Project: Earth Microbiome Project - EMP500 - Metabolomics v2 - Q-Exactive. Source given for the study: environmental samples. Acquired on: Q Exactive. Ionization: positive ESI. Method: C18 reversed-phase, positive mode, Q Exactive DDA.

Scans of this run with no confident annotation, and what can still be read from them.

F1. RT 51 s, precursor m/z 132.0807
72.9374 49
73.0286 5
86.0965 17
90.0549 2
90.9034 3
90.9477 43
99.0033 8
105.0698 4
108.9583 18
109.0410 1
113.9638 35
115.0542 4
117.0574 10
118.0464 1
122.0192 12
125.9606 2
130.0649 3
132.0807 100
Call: Tentative composition C9H10N+. Possibly formed in the source. Some main peaks are unassigned, so the spectrum may be mixed.

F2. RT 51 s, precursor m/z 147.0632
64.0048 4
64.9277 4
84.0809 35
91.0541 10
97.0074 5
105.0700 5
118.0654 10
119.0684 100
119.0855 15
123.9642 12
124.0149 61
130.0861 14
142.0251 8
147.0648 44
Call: Tentative composition C9H8NO+. What was isolated is the M+1 isotope of that ion.

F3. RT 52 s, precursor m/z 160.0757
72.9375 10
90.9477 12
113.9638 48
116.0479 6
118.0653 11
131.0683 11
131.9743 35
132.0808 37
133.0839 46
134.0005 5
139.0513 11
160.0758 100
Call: Likely Indole-3-acetaldehyde, O=CCc1c[nH]c2ccccc12 (C10H9NO, [M+H]+).

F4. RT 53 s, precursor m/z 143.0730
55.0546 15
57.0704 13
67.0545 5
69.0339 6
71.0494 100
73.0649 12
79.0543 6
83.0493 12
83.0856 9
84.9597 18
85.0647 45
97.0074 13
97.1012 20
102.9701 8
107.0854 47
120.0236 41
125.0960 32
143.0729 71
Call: No formula scored well. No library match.

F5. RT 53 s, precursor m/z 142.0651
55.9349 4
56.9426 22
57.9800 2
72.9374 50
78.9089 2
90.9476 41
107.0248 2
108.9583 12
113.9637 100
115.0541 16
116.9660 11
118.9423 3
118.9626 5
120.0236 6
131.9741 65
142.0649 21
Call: The ion is C10H8N+. Possibly formed in the source. Some main peaks are unassigned, so the spectrum may be mixed.

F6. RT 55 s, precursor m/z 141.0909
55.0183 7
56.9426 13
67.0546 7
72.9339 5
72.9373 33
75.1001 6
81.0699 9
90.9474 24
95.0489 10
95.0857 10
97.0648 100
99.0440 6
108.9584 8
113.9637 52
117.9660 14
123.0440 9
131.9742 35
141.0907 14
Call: The ion is C8H13O2+. Some main peaks are unassigned, so the spectrum may be mixed.

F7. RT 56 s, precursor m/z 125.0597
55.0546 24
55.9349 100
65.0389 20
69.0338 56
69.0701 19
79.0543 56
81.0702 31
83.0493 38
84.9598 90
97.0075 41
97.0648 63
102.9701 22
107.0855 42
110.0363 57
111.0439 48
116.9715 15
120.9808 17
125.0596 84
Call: The ion is C7H9O2+. Likely class: Phenols.
Annotated peaks: 125.0596: precursor; 111.0439: C6H7O2+ (loss of CH2); 110.0363: C6H6O2+•; 97.0648: C6H9O+ (loss of CO); 83.0493: C5H7O+ (loss of C2H2O); 81.0702: C6H9+ (loss of CO2); 79.0543: C6H7+ (loss of CH2O2); 69.0701: C5H9+ (loss of C2O2); 69.0338: C4H5O+ (loss of C3H4O); 65.0389: C5H5+ (loss of C2H4O2); 55.0546: C4H7+ (loss of C3H2O2)
Structure candidates for C7H8O2 [M+H]+, most likely first: Guaiacol, COc1ccccc1O: 0.17; 4-Methylcatechol, Cc1ccc(O)c(O)c1: 0.05; Methylhydroquinone, Cc1cc(O)ccc1O: 0.04; 4-Methoxyphenol, COc1ccc(O)cc1: 0.04; 3-methylcatechol, Cc1cccc(O)c1O: 0.03; other: 0.67

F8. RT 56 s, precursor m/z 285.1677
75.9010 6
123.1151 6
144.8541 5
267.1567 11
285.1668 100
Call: Tentative composition C13H26NaO5+. This scan alone may not settle the call.
Annotated peaks: 285.1668: precursor; 267.1567: C13H24NaO4+ (loss of H2O)

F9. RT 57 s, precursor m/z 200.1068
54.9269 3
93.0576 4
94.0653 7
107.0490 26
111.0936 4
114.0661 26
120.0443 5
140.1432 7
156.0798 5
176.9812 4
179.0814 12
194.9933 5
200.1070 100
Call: The ion is C13H14NO+.

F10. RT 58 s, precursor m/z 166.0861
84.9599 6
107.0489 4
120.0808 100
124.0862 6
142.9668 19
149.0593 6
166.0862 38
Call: Likely Phenylalanine, NC(Cc1ccccc1)C(=O)O (C9H11NO2, [M+H]+). Likely class: Carboxylic acids and derivatives.
Annotated peaks: 166.0862: precursor; 149.0593: C9H9O2+ (loss of NH3); 120.0808: C8H10N+ phenylalanine immonium; 107.0489: C7H7O+ (loss of C2H5NO)
Structure candidates for C9H11NO2 [M+H]+, most likely first: Phenylalanine, NC(Cc1ccccc1)C(=O)O: 0.89; other: 0.11

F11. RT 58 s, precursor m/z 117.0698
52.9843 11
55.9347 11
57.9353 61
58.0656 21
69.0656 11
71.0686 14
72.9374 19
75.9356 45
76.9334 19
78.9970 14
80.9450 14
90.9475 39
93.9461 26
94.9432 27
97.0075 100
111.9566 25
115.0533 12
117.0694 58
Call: Tentative composition C9H9+. Possibly formed in the source. Some main peaks are unassigned, so the spectrum may be mixed.

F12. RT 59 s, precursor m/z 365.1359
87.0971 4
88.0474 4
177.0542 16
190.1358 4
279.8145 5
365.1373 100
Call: Tentative composition C20H22NaO5+.
Annotated peaks: 365.1373: precursor; 190.1358: C13H18O+•; 177.0542: C10H9O3+

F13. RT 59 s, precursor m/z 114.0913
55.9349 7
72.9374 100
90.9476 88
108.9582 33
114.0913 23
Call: Tentative composition C6H12NO+. Some main peaks are unassigned, so the spectrum may be mixed.

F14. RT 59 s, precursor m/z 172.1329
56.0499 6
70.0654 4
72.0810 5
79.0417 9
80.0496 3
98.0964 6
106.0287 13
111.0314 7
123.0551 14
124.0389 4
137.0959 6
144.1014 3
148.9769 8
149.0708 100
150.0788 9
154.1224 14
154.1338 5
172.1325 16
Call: Tentative composition C9H18NO2+. Some main peaks are unassigned, so the spectrum may be mixed.

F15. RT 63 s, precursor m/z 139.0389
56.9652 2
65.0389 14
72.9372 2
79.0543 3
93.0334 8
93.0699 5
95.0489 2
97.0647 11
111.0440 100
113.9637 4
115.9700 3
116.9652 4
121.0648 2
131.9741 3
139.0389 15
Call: Ion C7H7O3+, likely [M+H]+ of C7H6O3; structure open.
Annotated peaks: 139.0389: precursor; 111.0440: C6H7O2+ (loss of CO); 93.0334: C6H5O+ (loss of CH2O2); 65.0389: C5H5+ (loss of C2H2O3)
Structure candidates for C7H6O3 [M+H]+, most likely first: 3,4-Dihydroxybenzaldehyde, O=Cc1ccc(O)c(O)c1: 0.38; 2,5-Dihydroxybenzaldehyde, O=Cc1cc(O)ccc1O: 0.11; 2,3-Dihydroxybenzaldehyde, O=Cc1cccc(O)c1O: 0.10; 3,5-Dihydroxybenzaldehyde, O=Cc1cc(O)cc(O)c1: 0.04; other: 0.37

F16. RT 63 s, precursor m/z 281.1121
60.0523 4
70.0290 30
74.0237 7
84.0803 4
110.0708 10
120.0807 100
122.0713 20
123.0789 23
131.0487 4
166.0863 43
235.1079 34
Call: Tentatively beta-aspartyl-phenylalanine, NC(CC(=O)NC(Cc1ccccc1)C(=O)O)C(=O)O (C13H16N2O5, [M+H]+).
Annotated peaks: 235.1079: C12H15N2O3+ (loss of CH2O2); 166.0863: C9H12NO2+; 131.0487: C9H7O+; 120.0807: C8H10N+; 84.0803: C5H10N+; 74.0237: C2H4NO2+; 70.0290: C3H4NO+
Structure candidates for C13H16N2O5 [M+H]+, most likely first: beta-aspartyl-phenylalanine, NC(CC(=O)NC(Cc1ccccc1)C(=O)O)C(=O)O: 0.59; Asp-Phe, NC(CC(=O)O)C(=O)NC(Cc1ccccc1)C(=O)O: 0.05; other: 0.36

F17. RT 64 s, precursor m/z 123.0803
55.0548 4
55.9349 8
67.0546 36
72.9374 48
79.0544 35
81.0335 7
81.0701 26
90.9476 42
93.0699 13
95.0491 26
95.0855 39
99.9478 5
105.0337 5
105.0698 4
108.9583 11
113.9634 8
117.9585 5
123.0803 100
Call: The ion is C8H11O+. Possibly formed in the source.
Annotated peaks: 123.0803: precursor; 105.0698: C8H9+ (loss of H2O); 95.0855: C7H11+ (loss of CO); 95.0491: C6H7O+ (loss of C2H4); 93.0699: C7H9+ (loss of CH2O); 81.0701: C6H9+ (loss of C2H2O); 81.0335: C5H5O+ (loss of C3H6); 79.0544: C6H7+ (loss of C2H4O); 67.0546: C5H7+ (loss of C3H4O); 55.0548: C4H7+ (loss of C4H4O)

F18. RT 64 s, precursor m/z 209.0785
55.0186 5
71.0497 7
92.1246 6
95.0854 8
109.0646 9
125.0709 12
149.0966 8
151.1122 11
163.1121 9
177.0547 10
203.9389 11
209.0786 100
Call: Tentative composition C9H14NaO4+. This scan alone may not settle the call.

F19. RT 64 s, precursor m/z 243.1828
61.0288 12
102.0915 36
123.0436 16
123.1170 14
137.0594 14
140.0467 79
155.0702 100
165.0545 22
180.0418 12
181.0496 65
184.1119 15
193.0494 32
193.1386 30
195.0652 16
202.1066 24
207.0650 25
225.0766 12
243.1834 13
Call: Small ions: 123.1170 C9H15+, 102.0915 C5H12NO+. No formula scored well. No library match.

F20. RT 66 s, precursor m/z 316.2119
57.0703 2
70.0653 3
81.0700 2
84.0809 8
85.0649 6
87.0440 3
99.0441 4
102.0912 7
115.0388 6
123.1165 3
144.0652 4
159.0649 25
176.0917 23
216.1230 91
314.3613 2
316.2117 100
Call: Tentatively COC(=O)CCC(=O)OCCN1C(C)(C)CC(O)CC1(C)C (C16H29NO5, [M+H]+).
Annotated peaks: 316.2117: precursor; 216.1230: C10H18NO4+; 176.0917: C7H14NO4+; 159.0649: C7H11O4+; 144.0652: C6H10NO3+; 115.0388: C5H7O3+; 102.0912: C5H12NO+; 99.0441: C5H7O2+; 85.0649: C5H9O+; 84.0809: C5H10N+
Structure candidates for C16H29NO5 [M+H]+, most likely first: COC(=O)CCC(=O)OCCN1C(C)(C)CC(O)CC1(C)C: 0.66; C=C(CC(=O)OC)OOCCN1C(C)(C)CC(O)CC1(C)C: 0.06; COC(=O)CCC(=O)OCCN1C(C)(C)CCC(O)C1(C)C: 0.03; other: 0.25

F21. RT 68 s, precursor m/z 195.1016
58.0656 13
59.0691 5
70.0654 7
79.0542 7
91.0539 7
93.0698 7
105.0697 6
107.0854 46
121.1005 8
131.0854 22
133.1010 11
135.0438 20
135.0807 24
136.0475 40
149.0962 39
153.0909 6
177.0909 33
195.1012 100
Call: Precursor loses H2O to 177.0909, CH2O2 to 149.0962, C2H4O2 to 135.0807, CH2O2 + H2O to 131.0854. Small ions: 153.0909 C9H13O2+, 149.0962 C10H13O+, 135.0807 C9H11O+, 133.1010 C10H13+, 131.0854 C10H11+, 107.0854 C8H11+, 105.0697 C8H9+, 93.0698 C7H9+, 91.0539 C7H7+, 79.0542 C6H7+, 70.0654 C4H8N+, 58.0656 C3H8N+. No formula scored well. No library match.

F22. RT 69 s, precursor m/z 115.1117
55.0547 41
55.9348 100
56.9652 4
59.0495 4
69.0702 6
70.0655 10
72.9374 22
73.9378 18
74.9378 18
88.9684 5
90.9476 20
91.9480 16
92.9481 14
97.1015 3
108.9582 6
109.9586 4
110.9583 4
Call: Ion C7H15O+, likely [M+H]+ of C7H14O; structure open. Some main peaks are unassigned, so the spectrum may be mixed.

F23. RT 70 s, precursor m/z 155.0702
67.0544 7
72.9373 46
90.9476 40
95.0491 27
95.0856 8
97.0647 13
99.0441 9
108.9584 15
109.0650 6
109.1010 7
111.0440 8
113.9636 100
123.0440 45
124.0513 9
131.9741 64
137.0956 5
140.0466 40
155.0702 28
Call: Ion C8H11O3+, likely [M+H]+ of C8H10O3; structure open. Some main peaks are unassigned, so the spectrum may be mixed.

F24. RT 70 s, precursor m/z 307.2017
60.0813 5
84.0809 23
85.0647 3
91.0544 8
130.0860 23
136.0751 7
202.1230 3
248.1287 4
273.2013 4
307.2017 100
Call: Ion C17H27N2O3+, likely [M]+ of C17H27N2O3; structure open.
Annotated peaks: 307.2017: precursor; 248.1287: C14H18NO3+ (loss of C3H9N); 202.1230: C13H16NO+; 136.0751: C8H10NO+; 130.0860: C6H12NO2+; 91.0544: C7H7+; 85.0647: C5H9O+; 84.0809: C5H10N+; 60.0813: C3H10N+
Structure candidates for C17H27N2O3 [M]+, most likely first: C[N+](C)(C)CCCCC(NC(=O)Cc1ccccc1)C(=O)O (in silico): 0.19; other: 0.81

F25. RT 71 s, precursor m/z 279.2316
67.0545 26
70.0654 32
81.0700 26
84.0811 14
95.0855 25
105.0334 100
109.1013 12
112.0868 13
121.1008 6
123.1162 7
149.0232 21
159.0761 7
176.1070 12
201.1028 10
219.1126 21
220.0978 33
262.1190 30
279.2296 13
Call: Small ions: 109.1013 C8H13+, 95.0855 C7H11+, 81.0700 C6H9+, 70.0654 C4H8N+, 67.0545 C5H7+. No formula scored well. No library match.
